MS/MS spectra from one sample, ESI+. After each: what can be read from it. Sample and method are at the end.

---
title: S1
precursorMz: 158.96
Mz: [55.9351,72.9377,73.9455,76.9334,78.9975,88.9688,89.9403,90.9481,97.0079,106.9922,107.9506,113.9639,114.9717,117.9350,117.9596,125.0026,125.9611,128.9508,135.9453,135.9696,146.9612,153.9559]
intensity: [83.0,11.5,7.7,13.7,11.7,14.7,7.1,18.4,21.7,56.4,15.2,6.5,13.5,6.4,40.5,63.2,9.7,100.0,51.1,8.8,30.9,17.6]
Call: Reads as inorganic or metal-containing ion. Estimated probability 0.80. RT = 252 s

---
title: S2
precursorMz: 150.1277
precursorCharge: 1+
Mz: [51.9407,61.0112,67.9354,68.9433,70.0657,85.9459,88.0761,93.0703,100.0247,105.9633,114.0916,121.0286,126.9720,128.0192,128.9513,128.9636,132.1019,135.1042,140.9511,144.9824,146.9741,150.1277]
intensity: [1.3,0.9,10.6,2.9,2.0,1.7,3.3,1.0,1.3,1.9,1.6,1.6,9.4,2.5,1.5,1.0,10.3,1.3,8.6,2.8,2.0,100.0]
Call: By mass alone: 93.0703 C7H9+, 70.0657 C4H8N+. RT = 259 s

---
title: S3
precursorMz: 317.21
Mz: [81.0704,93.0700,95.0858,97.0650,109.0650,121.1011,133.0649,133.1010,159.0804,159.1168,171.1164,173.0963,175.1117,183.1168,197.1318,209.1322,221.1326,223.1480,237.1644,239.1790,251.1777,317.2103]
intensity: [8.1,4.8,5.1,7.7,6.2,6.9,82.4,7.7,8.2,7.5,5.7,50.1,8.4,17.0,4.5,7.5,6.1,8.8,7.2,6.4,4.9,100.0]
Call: By mass alone: 171.1164 C13H15+, 109.0650 C7H9O+, 97.0650 C6H9O+, 95.0858 C7H11+, 93.0700 C7H9+, 81.0704 C6H9+. RT = 260 s

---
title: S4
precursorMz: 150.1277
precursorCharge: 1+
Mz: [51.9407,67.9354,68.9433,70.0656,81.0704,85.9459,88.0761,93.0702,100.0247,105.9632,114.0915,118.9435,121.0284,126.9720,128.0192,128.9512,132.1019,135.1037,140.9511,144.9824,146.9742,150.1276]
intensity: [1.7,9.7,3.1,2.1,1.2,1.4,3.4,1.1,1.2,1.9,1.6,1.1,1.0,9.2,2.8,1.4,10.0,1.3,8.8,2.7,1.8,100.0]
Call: By mass alone: 93.0702 C7H9+, 81.0704 C6H9+, 70.0656 C4H8N+. RT = 263 s

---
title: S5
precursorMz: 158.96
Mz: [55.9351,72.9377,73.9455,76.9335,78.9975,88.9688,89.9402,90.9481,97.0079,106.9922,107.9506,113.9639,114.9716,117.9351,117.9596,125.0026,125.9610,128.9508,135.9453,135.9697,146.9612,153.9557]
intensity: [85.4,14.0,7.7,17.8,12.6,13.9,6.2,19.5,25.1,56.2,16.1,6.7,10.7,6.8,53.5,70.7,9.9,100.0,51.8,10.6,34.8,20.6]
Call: Reads as inorganic or metal-containing ion. Estimated probability 0.80. RT = 255 s

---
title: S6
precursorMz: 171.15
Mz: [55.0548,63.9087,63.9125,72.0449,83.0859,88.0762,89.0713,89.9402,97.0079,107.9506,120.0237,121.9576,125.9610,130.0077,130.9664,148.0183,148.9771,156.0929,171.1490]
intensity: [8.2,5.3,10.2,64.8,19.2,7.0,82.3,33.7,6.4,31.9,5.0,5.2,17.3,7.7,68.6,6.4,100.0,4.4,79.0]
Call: By mass alone: 89.0713 C3H9N2O+, 88.0762 C4H10NO+, 83.0859 C6H11+, 72.0449 C3H6NO+, 55.0548 C4H7+. RT = 264 s

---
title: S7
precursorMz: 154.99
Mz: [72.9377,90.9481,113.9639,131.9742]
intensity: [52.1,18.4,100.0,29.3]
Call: Reads as inorganic or metal-containing ion. Estimated probability 0.80. RT = 255 s

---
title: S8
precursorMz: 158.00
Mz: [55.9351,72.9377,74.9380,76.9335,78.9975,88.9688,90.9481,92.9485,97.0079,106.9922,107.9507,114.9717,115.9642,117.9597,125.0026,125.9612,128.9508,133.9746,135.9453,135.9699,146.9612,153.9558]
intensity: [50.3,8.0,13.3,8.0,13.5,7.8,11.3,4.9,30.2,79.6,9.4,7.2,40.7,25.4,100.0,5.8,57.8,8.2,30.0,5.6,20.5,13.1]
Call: Reads as inorganic or metal-containing ion. Estimated probability 0.80. RT = 255 s

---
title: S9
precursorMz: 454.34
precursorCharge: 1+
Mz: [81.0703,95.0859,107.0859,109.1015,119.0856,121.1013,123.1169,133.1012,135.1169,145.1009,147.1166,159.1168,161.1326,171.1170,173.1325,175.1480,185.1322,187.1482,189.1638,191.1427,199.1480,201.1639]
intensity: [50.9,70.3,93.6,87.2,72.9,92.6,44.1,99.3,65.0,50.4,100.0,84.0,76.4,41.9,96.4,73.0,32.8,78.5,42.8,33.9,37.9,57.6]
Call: C30H45O3+; most likely C30H46O4 as [M+H-H2O]+. No structure assigned. What was isolated is the M+1 isotope of that ion. Estimated probability 0.71. RT = 257 s

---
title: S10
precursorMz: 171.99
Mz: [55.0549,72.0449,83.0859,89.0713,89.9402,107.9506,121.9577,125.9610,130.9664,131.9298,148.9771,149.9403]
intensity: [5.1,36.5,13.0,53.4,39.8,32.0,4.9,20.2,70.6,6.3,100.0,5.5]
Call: Reads as inorganic or metal-containing ion. Estimated probability 0.80. RT = 259 s

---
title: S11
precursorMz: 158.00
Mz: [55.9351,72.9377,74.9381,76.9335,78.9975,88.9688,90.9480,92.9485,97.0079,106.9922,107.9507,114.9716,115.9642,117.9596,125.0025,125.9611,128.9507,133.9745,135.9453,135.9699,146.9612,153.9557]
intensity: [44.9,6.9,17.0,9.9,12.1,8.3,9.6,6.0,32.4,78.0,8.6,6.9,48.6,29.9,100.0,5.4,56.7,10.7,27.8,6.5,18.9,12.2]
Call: Reads as inorganic or metal-containing ion. Estimated probability 0.80. RT = 262 s

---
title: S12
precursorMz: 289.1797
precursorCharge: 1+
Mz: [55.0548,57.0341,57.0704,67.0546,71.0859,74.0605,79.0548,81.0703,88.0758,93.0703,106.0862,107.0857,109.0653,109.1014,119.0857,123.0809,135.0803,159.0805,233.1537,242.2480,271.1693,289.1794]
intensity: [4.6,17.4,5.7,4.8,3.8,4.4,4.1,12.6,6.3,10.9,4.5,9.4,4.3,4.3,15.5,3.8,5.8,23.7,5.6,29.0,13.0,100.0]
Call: By mass alone: 135.0803 C9H11O+, 123.0809 C8H11O+, 119.0857 C9H11+, 109.1014 C8H13+, 109.0653 C7H9O+, 107.0857 C8H11+, 93.0703 C7H9+, 88.0758 C4H10NO+, 81.0703 C6H9+, 79.0548 C6H7+, 74.0605 C3H8NO+, 71.0859 C5H11+, 67.0546 C5H7+, 57.0704 C4H9+, 57.0341 C3H5O+, 55.0548 C4H7+. RT = 261 s

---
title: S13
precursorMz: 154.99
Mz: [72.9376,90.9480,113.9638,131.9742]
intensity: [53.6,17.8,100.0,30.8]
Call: Reads as inorganic or metal-containing ion. Estimated probability 0.80. RT = 252 s

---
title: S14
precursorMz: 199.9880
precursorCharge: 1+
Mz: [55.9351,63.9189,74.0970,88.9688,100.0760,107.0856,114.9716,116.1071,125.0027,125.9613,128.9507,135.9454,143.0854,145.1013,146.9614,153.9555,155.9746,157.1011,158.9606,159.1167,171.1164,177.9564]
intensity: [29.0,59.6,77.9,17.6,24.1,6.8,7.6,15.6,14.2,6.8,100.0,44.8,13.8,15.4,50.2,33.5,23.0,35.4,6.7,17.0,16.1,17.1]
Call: Reads as iron adduct ion (FeC5H8N2O3+). Estimated probability 0.96. RT = 263 s

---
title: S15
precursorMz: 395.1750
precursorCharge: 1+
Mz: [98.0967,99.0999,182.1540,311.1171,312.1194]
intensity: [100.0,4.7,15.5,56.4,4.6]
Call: By mass alone: 98.0967 C6H12N+. RT = 263 s

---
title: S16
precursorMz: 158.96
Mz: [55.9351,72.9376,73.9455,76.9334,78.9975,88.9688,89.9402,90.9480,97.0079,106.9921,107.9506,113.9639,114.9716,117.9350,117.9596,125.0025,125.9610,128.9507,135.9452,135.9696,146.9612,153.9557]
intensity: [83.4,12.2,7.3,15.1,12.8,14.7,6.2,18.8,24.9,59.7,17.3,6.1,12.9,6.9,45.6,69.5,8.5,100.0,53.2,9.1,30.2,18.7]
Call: Reads as inorganic or metal-containing ion. Estimated probability 0.80. RT = 259 s

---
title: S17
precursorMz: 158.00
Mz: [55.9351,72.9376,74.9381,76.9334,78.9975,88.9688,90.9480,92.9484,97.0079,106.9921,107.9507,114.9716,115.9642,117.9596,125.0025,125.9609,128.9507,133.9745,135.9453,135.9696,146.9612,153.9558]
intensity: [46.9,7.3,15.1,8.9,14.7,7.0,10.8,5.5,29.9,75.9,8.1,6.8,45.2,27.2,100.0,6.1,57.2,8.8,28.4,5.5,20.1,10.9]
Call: Reads as inorganic or metal-containing ion. Estimated probability 0.80. RT = 258 s

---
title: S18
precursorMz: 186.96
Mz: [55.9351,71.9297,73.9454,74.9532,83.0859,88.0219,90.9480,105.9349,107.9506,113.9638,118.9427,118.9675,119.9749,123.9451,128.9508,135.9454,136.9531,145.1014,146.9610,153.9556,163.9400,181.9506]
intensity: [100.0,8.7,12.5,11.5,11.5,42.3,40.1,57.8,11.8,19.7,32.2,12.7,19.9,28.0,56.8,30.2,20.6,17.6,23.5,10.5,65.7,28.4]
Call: Reads as inorganic or metal-containing ion. Estimated probability 0.80. RT = 261 s

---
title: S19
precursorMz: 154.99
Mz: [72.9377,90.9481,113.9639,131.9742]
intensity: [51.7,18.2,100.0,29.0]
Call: Reads as inorganic or metal-containing ion. Estimated probability 0.80. RT = 259 s

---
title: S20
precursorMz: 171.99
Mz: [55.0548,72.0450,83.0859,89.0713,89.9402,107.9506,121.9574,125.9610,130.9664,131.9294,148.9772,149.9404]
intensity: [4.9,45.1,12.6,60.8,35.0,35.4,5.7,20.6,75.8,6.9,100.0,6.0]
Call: Reads as inorganic or metal-containing ion. Estimated probability 0.80. RT = 262 s

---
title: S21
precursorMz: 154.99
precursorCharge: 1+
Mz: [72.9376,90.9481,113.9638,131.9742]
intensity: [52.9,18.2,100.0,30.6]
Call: Reads as inorganic or metal-containing ion. Estimated probability 0.80. RT = 262 s

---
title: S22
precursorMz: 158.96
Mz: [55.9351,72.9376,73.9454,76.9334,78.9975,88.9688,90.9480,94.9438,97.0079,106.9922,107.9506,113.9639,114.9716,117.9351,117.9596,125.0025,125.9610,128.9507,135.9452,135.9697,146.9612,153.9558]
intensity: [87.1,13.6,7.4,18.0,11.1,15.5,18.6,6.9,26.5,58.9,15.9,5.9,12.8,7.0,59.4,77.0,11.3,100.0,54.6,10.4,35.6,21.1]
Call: Reads as inorganic or metal-containing ion. Estimated probability 0.80. RT = 262 s

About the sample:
Organism or sample type: Euphorbiaceae
MS platform: Q-Exactive Plus
Preparation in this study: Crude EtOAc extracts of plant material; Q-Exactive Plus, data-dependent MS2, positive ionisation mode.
Setting: New Caledonia
Material: plant crude extract
Method: Q-Exactive Plus, ddMS2, positive mode
Extract: ethyl acetate
Project: New Caledonian Euphorbiaceae part1
MassIVE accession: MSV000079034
